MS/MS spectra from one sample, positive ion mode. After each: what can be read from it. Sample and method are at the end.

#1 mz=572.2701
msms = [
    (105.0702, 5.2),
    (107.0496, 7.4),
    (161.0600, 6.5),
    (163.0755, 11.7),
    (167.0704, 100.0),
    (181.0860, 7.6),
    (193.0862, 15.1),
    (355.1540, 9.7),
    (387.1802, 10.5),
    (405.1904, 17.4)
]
Tentatively Ssioriside, COc1cc(CC(CO)C(COC2OCC(O)C(O)C2O)Cc2cc(OC)c(O)c(OC)c2)cc(OC)c1O or a related isomer (C27H38O12, [M+NH4]+). (p = 0.68). CE 27.5.
Annotated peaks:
  105.0702 = C8H9+
  107.0496 = C7H7O+
  161.0600 = C10H9O2+
  163.0755 = C10H11O2+
  167.0704 = C9H11O3+
  181.0860 = C10H13O3+
  193.0862 = C11H13O3+
  405.1904 = C22H29O7+
Chance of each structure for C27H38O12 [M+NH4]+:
  Ssioriside, COc1cc(CC(CO)C(COC2OCC(O)C(O)C2O)Cc2cc(OC)c(O)c(OC)c2)cc(OC)c1O 68%
  other 32%

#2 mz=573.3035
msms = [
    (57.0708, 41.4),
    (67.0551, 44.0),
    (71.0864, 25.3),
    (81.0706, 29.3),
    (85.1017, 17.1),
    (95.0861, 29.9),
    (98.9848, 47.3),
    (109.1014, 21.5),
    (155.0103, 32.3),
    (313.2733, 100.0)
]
Likely the lipid LPI 16:0 (C25H49O12P, [M+H]+). (p = 0.76). CE 27.5.
Annotated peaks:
  57.0708 = C4H9+
  67.0551 = C5H7+
  71.0864 = C5H11+
  81.0706 = C6H9+
  85.1017 = C6H13+
  95.0861 = C7H11+
  98.9848 = H4O4P+
  109.1014 = C8H13+
  155.0103 = C3H8O5P+
  313.2733 = C19H37O3+

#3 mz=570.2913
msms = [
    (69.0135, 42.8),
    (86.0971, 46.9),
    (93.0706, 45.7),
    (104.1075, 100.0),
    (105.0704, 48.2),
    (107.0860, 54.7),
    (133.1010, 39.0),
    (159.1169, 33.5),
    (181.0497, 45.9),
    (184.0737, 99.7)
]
Small ions: 159.1169 C12H15+, 133.1010 C10H13+, 107.0860 C8H11+, 105.0704 C8H9+, 104.1075 C5H14NO+. Often a marker: 104.1075 (choline); isomers are possible. CE 27.5.

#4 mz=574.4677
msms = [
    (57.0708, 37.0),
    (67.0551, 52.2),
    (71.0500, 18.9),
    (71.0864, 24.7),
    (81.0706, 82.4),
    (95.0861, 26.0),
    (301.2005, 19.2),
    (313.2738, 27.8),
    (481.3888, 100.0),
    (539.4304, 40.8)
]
Ion formula probably C32H64NO7+. CE 27.5.
Annotated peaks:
  57.0708 = C4H9+
  67.0551 = C5H7+
  71.0500 = C4H7O+
  71.0864 = C5H11+
  81.0706 = C6H9+
  95.0861 = C7H11+
  301.2005 = C16H29O5+
  313.2738 = C19H37O3+
  481.3888 = C29H53O5+ loss of C3H11NO2
  539.4304 = C32H59O6+ loss of H2O + NH3

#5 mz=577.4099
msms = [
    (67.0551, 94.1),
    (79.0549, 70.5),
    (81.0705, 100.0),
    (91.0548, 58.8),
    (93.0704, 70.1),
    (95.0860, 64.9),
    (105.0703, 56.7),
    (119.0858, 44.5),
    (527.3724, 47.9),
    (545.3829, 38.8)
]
Ion C34H57O7+, likely [M+H]+ of C34H56O7; structure open. (p = 0.76). CE 27.5.
Annotated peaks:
  67.0551 = C5H7+
  79.0549 = C6H7+
  81.0705 = C6H9+
  91.0548 = C7H7+
  93.0704 = C7H9+
  95.0860 = C7H11+
  105.0703 = C8H9+
  119.0858 = C9H11+
  527.3724 = C33H51O5+ loss of CH6O2
  545.3829 = C33H53O6+ loss of CH4O

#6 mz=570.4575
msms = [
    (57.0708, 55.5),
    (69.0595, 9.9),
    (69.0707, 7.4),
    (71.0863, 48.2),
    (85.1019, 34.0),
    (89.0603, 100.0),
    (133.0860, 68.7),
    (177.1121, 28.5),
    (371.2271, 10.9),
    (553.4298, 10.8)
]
Tentatively CCCCCCCCCCCCCOCCOCCOCCOCCOCCOCCOCCOCCO or a related isomer (C29H60O9, [M+NH4]+). (p = 0.52). CE 27.5.
Annotated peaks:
  57.0708 = C4H9+
  69.0707 = C5H9+
  71.0863 = C5H11+
  85.1019 = C6H13+
  89.0603 = C4H9O2+
  133.0860 = C6H13O3+
  177.1121 = C8H17O4+
  371.2271 = C16H35O9+
Chance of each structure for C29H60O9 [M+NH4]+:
  CCCCCCCCCCCCCOCCOCCOCCOCCOCCOCCOCCOCCO 41%
  CC(C)CCCCCCCCCCOCCOCCOCCOCCOCCOCCOCCOCCO 10%
  other 49%

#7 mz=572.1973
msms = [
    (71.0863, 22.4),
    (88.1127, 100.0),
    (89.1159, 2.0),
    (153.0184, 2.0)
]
Small ions: 88.1127 C5H14N+. Tentative formulas, best first: C25H34NO14+ (65% of fragment height). CE 27.5.

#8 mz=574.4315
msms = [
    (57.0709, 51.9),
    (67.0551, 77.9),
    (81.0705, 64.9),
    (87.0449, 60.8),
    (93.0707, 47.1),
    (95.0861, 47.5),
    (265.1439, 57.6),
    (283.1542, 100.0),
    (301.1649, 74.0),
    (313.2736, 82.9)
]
Ion formula probably C31H60NO8+. CE 27.5.
Annotated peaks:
  57.0709 = C4H9+
  67.0551 = C5H7+
  81.0705 = C6H9+
  87.0449 = C4H7O2+
  93.0707 = C7H9+
  95.0861 = C7H11+
  265.1439 = C15H21O4+
  283.1542 = C15H23O5+
  301.1649 = C15H25O6+
  313.2736 = C19H37O3+

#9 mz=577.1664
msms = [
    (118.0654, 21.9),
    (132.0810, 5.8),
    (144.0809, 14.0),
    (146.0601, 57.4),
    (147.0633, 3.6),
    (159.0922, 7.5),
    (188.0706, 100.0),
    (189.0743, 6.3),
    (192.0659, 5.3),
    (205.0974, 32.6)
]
Small ions: 159.0922 C10H11N2+, 144.0809 C10H10N+, 132.0810 C9H10N+, 118.0654 C8H8N+. CE 27.5.

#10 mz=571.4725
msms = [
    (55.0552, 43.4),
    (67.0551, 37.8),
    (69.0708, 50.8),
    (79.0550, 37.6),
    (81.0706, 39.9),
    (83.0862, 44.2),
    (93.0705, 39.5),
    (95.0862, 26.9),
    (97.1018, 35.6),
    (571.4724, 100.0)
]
Ion formula probably C37H63O4+. CE 27.5.
Annotated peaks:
  55.0552 = C4H7+
  67.0551 = C5H7+
  69.0708 = C5H9+
  79.0550 = C6H7+
  81.0706 = C6H9+
  83.0862 = C6H11+
  93.0705 = C7H9+
  95.0862 = C7H11+
  97.1018 = C7H13+
  571.4724 = C37H63O4+ (precursor)

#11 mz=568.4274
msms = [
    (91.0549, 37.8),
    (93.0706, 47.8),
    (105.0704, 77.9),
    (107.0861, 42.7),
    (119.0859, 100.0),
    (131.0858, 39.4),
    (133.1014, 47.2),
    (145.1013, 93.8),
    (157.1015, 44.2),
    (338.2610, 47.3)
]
Small ions: 157.1015 C12H13+, 145.1013 C11H13+, 133.1014 C10H13+, 131.0858 C10H11+, 119.0859 C9H11+, 107.0861 C8H11+, 105.0704 C8H9+. CE 27.5.

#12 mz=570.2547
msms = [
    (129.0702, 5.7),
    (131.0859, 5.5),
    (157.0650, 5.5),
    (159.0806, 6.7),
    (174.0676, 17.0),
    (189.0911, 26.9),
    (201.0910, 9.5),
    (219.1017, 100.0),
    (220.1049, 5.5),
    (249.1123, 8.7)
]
Tentatively 5'-Methoxyisolariciresinol 3alpha-O-beta-glucopyranoside, COc1cc2c(cc1O)C(c1cc(OC)c(O)c(OC)c1)C(COC1OC(CO)C(O)C(O)C1O)C(CO)C2 or a related isomer (C27H36O12, [M+NH4]+). (p = 0.52). CE 27.5.
Annotated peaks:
  129.0702 = C10H9+
  131.0859 = C10H11+
  157.0650 = C11H9O+
  159.0806 = C11H11O+
  174.0676 = C11H10O2+•
  189.0911 = C12H13O2+
  201.0910 = C13H13O2+
  219.1017 = C13H15O3+
  249.1123 = C14H17O4+
Chance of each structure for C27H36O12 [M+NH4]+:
  5'-Methoxyisolariciresinol 3alpha-O-beta-glucopyranoside, COc1cc2c(cc1O)C(c1cc(OC)c(O)c(OC)c1)C(COC1OC(CO)C(O)C(O)C1O)C(CO)C2 17%
  Lyoniside, COc1cc(C2c3c(cc(OC)c(O)c3OC)CC(CO)C2COC2OCC(O)C(O)C2O)cc(OC)c1O 13%
  other 70%

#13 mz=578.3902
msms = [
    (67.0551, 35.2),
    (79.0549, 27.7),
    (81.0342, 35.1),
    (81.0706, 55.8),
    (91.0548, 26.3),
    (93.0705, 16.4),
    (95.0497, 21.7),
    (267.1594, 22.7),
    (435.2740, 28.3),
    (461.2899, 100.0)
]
Small ions: 95.0497 C6H7O+, 93.0705 C7H9+, 91.0548 C7H7+. Often a marker: 91.0548 (benzyl or tropylium); isomers are possible. CE 27.5.

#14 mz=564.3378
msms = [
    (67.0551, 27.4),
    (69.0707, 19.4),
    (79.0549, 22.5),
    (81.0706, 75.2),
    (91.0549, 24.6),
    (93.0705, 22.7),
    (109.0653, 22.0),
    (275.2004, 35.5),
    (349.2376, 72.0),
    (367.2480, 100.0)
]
Tentatively the lipid MGMG 18:3;O2 (C27H46O11, [M+NH4]+). (p = 0.51). CE 27.5.
Annotated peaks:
  67.0551 = C5H7+
  69.0707 = C5H9+
  79.0549 = C6H7+
  81.0706 = C6H9+
  91.0549 = C7H7+
  93.0705 = C7H9+
  109.0653 = C7H9O+
  275.2004 = C18H27O2+
  367.2480 = C21H35O5+

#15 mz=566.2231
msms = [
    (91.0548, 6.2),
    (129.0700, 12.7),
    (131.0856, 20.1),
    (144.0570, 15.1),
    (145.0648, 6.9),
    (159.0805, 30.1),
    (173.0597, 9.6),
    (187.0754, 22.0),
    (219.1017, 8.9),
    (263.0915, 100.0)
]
Ion formula probably C27H36NO12+. (p = 0.57). CE 27.5.
Annotated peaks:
  91.0548 = C7H7+
  129.0700 = C10H9+
  131.0856 = C10H11+
  144.0570 = C10H8O+•
  145.0648 = C10H9O+
  159.0805 = C11H11O+
  173.0597 = C11H9O2+
  187.0754 = C12H11O2+
  219.1017 = C13H15O3+
  263.0915 = C14H15O5+

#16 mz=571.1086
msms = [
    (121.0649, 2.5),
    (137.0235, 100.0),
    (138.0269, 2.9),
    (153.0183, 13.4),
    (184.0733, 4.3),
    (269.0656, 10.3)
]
Ion formula probably C27H23O14+. (p = 0.74). CE 27.5.
Annotated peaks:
  137.0235 = C7H5O3+
  153.0183 = C7H5O4+
  269.0656 = C12H13O7+

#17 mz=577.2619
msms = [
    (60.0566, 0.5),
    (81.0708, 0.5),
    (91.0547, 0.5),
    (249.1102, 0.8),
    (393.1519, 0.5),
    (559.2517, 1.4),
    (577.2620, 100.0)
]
Ion formula probably C28H42NaO11+. (p = 0.85). CE 27.5.
Annotated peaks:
  81.0708 = C6H9+
  91.0547 = C7H7+
  249.1102 = C12H18NaO4+
  393.1519 = C18H26NaO8+
  559.2517 = C28H40NaO10+ loss of H2O
  577.2620 = C28H42NaO11+ (precursor)

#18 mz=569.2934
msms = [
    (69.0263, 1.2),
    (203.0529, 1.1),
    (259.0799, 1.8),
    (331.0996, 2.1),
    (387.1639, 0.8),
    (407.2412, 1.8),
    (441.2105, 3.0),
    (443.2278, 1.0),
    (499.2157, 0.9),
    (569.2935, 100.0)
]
Ion C27H46NaO11+, likely [M+Na]+ of C27H46O11; structure open. (p = 0.87). CE 27.5.
Annotated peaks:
  203.0529 = C6H12NaO6+
  259.0799 = C9H16NaO7+
  331.0996 = C12H20NaO9+
  387.1639 = C16H28NaO9+
  407.2412 = C21H36NaO6+
  441.2105 = C20H34NaO9+
  443.2278 = C22H35O9+
  499.2157 = C22H36NaO11+ loss of C5H10
  569.2935 = C27H46NaO11+ (precursor)

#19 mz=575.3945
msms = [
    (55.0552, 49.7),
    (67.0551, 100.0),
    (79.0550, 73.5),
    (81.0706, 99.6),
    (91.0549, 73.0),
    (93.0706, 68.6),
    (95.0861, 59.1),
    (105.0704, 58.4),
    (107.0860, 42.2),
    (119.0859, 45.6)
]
Ion C34H55O7+, likely [M+H]+ of C34H54O7; structure open. (p = 0.76). CE 27.5.
Annotated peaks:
  55.0552 = C4H7+
  67.0551 = C5H7+
  79.0550 = C6H7+
  81.0706 = C6H9+
  91.0549 = C7H7+
  93.0706 = C7H9+
  95.0861 = C7H11+
  105.0704 = C8H9+
  107.0860 = C8H11+
  119.0859 = C9H11+

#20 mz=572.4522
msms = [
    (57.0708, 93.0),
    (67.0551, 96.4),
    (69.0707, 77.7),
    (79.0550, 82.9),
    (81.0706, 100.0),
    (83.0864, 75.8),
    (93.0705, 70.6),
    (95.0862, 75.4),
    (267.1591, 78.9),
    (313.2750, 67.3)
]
Small ions: 95.0862 C7H11+. CE 27.5.

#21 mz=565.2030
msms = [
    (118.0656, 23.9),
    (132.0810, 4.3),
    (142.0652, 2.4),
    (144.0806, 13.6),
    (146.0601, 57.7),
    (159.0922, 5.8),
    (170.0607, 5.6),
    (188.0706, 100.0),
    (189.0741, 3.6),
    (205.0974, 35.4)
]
Tentative formulas, best first: C26H33N2O12+ (89% of fragment height). If C26H33N2O12+: assigned ions: 205.0974 C11H13N2O2+, 188.0706 C11H10NO2+, 170.0607 C11H8NO+, 159.0922 C10H11N2+, 146.0601 C9H8NO+, 144.0806 C10H10N+, 132.0810 C9H10N+, 118.0656 C8H8N+. CE 27.5.

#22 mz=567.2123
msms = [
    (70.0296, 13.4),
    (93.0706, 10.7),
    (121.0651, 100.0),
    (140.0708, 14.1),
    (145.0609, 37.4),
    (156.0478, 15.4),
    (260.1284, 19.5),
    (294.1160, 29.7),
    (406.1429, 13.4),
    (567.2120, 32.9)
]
Small ions: 145.0609 C5H9N2O3+, 140.0708 C7H10NO2+, 121.0651 C8H9O+. Tentative formulas, best first: C25H35N4O9S+ (83% of fragment height). CE 27.5.

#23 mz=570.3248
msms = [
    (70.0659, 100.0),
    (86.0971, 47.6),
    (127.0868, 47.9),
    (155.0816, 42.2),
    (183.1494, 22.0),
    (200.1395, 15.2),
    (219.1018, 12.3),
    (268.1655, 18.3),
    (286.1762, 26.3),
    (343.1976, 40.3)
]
Ion C25H44N7O8+, likely [M+H]+ of C25H43N7O8; structure open. (p = 0.79). CE 27.5.
Annotated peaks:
  70.0659 = C4H8N+
  86.0971 = C5H12N+
  127.0868 = C6H11N2O+
  155.0816 = C7H11N2O2+
  183.1494 = C10H19N2O+
  200.1395 = C9H18N3O2+
  219.1018 = C13H15O3+
  268.1655 = C13H22N3O3+
  286.1762 = C13H24N3O4+
  343.1976 = C15H27N4O5+
Chance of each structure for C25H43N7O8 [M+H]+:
  CCC(C)C(NC(=O)C1CCCN1C(=O)CN)C(=O)NC(C)C(=O)NC(CC(N)=O)C(=O)NC(C(=O)O)C(C)C (in silico) 5%
  CCC(C)C(N)C(=O)NC(CC(N)=O)C(=O)N1CCCC1C(=O)NCC(=O)NCC(=O)NC(C(=O)O)C(C)CC (in silico) 5%
  CC(C)CC(NC(=O)C(CC(N)=O)NC(=O)CNC(=O)C(CC(C)C)NC(=O)C1CCCN1C(=O)CN)C(=O)O (in silico) 3%
  other 87%

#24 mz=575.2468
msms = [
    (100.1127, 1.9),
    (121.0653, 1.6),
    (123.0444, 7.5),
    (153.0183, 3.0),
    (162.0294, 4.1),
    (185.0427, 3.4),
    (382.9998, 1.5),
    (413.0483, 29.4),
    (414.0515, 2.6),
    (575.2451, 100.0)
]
Ion formula probably C28H40NaO11+. CE 27.5.

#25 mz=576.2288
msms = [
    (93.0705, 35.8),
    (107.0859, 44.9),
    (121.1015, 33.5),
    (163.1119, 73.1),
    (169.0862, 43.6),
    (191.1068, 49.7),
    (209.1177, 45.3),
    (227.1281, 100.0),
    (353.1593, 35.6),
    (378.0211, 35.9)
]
Tentative formulas, best first: C25H38NO14+ (83% of fragment height). If right, neutral C25H34O14, [M+NH4]+. If C25H38NO14+: fragments: 353.1593 C18H25O7+, 227.1281 C12H19O4+, 209.1177 C12H17O3+, 191.1068 C12H15O2+, 169.0862 C9H13O3+, 163.1119 C11H15O+, 121.1015 C9H13+, 107.0859 C8H11+, 93.0705 C7H9+. CE 27.5.

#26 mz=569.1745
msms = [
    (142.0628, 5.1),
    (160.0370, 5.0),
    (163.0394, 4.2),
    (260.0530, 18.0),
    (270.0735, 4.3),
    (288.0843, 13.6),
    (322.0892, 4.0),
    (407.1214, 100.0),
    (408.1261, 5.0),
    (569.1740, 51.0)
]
Ion formula probably C26H30N2NaO11+. (p = 0.61). CE 27.5.
Annotated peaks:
  142.0628 = C8H9NNa+
  160.0370 = C7H7NNaO2+
  163.0394 = C9H7O3+
  260.0530 = C11H11NNaO5+
  270.0735 = C13H13NNaO4+
  288.0843 = C13H15NNaO5+
  322.0892 = C13H17NNaO7+
  407.1214 = C20H20N2NaO6+
  569.1740 = C26H30N2NaO11+ (precursor)

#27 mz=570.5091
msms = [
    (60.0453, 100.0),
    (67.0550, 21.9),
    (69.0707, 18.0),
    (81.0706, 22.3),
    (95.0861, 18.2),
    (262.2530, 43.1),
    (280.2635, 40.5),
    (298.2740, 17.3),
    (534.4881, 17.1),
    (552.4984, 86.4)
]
Ion C34H68NO5+, likely [M+H]+ of C34H67NO5; structure open. (p = 0.98). CE 27.5.
Annotated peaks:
  60.0453 = C2H6NO+
  67.0550 = C5H7+
  69.0707 = C5H9+
  81.0706 = C6H9+
  95.0861 = C7H11+
  262.2530 = C18H32N+
  280.2635 = C18H34NO+
  298.2740 = C18H36NO2+
  534.4881 = C34H64NO3+ loss of 2 H2O
  552.4984 = C34H66NO4+ loss of H2O

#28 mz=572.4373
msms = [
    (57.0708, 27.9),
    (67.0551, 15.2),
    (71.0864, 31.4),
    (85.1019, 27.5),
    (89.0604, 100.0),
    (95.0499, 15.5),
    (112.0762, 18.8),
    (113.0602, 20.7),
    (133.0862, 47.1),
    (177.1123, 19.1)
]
Tentatively CCCCCCCCCCOCCOCCOCCOCCOCCOCCOCCOCCOCCO or a related isomer (C28H58O10, [M+NH4]+). Likely class: Organooxygen compounds. (p = 0.51). CE 27.5.
Annotated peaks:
  57.0708 = C4H9+
  67.0551 = C5H7+
  71.0864 = C5H11+
  85.1019 = C6H13+
  89.0604 = C4H9O2+
  95.0499 = C6H7O+
  113.0602 = C6H9O2+
  133.0862 = C6H13O3+
  177.1123 = C8H17O4+
Chance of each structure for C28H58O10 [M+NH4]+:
  CCCCCCCCCCOCCOCCOCCOCCOCCOCCOCCOCCOCCO 51%
  CC(C)CCCCCCCOCCOCCOCCOCCOCCOCCOCCOCCOCCO 4%
  other 45%

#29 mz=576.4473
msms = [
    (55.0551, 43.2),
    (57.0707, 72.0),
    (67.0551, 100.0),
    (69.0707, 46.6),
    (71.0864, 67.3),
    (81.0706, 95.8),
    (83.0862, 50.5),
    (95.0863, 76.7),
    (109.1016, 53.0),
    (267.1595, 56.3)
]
Ion formula probably C31H62NO8+. (p = 0.59). CE 27.5.
Annotated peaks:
  55.0551 = C4H7+
  57.0707 = C4H9+
  67.0551 = C5H7+
  69.0707 = C5H9+
  71.0864 = C5H11+
  81.0706 = C6H9+
  83.0862 = C6H11+
  95.0863 = C7H11+
  109.1016 = C8H13+
  267.1595 = C15H23O4+

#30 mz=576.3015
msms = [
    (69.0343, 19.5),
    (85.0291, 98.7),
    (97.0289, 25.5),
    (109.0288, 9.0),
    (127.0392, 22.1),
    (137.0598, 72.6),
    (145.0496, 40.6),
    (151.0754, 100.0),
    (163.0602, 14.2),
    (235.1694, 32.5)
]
Small ions: 163.0602 C6H11O5+, 145.0496 C6H9O4+, 127.0392 C6H7O3+, 109.0288 C6H5O2+, 97.0289 C5H5O2+. CE 27.5.

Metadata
Organism listed for the study: Persicaria chinensis
Mass spectrometer: Q Exactive
Dataset: Reference metabolome of Persicaria chinensis, several tissues, redundant spectra removed
